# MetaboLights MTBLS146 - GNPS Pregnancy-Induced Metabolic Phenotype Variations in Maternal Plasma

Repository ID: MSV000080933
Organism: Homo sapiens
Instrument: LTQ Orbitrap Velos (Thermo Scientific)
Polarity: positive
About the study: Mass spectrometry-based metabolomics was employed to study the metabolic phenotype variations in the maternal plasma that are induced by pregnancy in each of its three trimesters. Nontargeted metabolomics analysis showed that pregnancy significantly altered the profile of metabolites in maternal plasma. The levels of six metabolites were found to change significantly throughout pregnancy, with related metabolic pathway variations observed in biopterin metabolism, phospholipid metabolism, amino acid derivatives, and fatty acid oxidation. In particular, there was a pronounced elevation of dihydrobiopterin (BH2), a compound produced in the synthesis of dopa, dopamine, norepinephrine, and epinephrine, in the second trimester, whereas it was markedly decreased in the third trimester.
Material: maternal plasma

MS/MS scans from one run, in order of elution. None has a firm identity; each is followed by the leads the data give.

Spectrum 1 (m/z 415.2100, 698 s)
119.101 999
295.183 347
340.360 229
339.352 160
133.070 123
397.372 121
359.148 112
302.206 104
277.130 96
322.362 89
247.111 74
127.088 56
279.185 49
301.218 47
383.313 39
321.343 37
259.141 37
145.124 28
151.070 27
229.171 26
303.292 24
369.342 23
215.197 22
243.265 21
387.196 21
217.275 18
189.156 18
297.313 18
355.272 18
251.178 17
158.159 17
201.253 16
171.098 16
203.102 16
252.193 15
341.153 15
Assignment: Best ion formula, uncertain: C24H31O6+. A better scan would help confirm this. Much of the strong signal is not assigned to this ion.

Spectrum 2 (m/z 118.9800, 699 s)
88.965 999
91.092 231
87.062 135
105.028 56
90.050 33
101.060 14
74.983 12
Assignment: Likely inorganic or metal-containing ion. A better scan would help confirm this. Estimated probability 0.78.

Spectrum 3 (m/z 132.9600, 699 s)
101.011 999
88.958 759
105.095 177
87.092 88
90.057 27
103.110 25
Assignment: Likely inorganic or metal-containing ion. A better scan would help confirm this. Estimated probability 0.78.

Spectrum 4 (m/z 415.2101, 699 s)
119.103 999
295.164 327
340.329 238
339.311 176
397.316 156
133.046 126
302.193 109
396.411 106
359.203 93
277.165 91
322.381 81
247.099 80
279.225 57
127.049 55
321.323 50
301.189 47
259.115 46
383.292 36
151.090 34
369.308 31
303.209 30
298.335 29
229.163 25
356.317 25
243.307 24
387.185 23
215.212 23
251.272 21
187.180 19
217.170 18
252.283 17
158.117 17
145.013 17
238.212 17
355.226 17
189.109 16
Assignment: Best ion formula, uncertain: C24H31O6+. A better scan would help confirm this. Much of the strong signal is not assigned to this ion.

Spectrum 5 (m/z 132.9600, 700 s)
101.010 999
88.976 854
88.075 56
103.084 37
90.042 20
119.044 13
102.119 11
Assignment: Likely inorganic or metal-containing ion. A better scan would help confirm this. Estimated probability 0.78.

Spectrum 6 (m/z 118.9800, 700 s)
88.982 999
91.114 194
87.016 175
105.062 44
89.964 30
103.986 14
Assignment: Likely inorganic or metal-containing ion. A better scan would help confirm this. Estimated probability 0.78.

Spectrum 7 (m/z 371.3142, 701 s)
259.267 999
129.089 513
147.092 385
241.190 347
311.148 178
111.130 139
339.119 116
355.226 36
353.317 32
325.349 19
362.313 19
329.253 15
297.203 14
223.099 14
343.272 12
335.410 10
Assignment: Best ion formula, uncertain: C22H43O4+. A better scan would help confirm this. Much of the strong signal is not assigned to this ion.

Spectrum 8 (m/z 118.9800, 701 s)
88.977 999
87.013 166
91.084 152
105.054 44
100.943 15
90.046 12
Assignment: Likely inorganic or metal-containing ion. A better scan would help confirm this. Estimated probability 0.78.

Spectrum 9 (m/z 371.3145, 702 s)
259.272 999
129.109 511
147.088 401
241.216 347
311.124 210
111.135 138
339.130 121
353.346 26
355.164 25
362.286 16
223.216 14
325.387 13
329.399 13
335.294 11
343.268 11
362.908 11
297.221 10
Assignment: Best ion formula, uncertain: C22H43O4+. A better scan would help confirm this. Much of the strong signal is not assigned to this ion.

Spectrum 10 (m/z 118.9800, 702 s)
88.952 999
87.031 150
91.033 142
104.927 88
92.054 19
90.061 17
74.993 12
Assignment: Likely inorganic or metal-containing ion. A better scan would help confirm this. Estimated probability 0.78.

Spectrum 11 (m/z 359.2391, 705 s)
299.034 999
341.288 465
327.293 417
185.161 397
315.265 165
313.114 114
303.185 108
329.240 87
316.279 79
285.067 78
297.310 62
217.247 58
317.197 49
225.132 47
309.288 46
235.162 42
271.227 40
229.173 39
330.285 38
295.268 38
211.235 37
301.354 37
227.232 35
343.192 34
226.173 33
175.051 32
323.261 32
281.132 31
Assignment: Likely siloxane background ion. A better scan would help confirm this. Estimated probability 0.93.

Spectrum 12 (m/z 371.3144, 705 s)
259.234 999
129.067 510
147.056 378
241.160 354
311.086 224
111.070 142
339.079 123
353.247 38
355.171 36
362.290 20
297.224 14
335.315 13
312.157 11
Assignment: Best ion formula, uncertain: C22H43O4+. A better scan would help confirm this. Much of the strong signal is not assigned to this ion.

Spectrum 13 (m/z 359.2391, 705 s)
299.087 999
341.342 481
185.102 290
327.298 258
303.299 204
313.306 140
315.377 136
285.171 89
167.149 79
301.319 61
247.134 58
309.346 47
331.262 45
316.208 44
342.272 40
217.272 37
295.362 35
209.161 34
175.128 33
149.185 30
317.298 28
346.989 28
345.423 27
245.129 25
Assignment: Likely siloxane background ion. A better scan would help confirm this. Estimated probability 0.93.

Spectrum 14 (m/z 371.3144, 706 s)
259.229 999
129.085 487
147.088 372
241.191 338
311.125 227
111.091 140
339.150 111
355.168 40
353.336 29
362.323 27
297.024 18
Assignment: Best ion formula, uncertain: C22H43O4+. A better scan would help confirm this. Much of the strong signal is not assigned to this ion.

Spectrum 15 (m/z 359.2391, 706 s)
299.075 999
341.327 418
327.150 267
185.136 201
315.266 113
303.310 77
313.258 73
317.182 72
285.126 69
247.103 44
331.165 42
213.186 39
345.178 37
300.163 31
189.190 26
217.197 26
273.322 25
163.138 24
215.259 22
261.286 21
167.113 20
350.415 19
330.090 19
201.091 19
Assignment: Likely siloxane background ion. A better scan would help confirm this. Estimated probability 0.93.

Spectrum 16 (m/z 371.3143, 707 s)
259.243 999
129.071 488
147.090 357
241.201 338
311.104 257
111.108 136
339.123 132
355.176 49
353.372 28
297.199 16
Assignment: Best ion formula, uncertain: C22H43O4+. A better scan would help confirm this. Estimated probability 0.75.
Annotated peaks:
- 129.071 C10H9+
- 259.243 C19H31+
